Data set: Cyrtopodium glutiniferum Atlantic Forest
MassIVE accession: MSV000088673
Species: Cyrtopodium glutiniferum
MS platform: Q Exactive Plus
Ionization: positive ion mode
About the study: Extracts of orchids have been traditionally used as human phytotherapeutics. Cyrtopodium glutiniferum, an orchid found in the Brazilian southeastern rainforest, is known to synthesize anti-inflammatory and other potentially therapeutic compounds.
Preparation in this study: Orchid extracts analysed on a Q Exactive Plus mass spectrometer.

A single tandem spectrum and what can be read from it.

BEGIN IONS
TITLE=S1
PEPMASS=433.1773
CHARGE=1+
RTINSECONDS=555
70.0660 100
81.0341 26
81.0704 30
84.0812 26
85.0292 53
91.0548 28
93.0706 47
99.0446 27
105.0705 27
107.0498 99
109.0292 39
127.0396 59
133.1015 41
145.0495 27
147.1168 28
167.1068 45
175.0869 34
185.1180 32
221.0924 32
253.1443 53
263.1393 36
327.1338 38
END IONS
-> Likely formula C25H24N2O5 ([M+H]+, ion C25H25N2O5+). This scan alone may not settle the call.
Peak formulas, by exact mass: 221.0924: C11H13N2O3+; 185.1180: C10H17O3+; 175.0869: C10H11N2O+; 167.1068: C10H15O2+; 147.1168: C11H15+; 145.0495: C6H9O4+; 133.1015: C10H13+; 127.0396: C6H7O3+; 109.0292: C6H5O2+; 107.0498: C7H7O+; 105.0705: C8H9+; 99.0446: C5H7O2+; 93.0706: C7H9+; 91.0548: C7H7+; 85.0292: C4H5O2+; 84.0812: C5H10N+; 81.0704: C6H9+; 81.0341: C5H5O+; 70.0660: C4H8N+
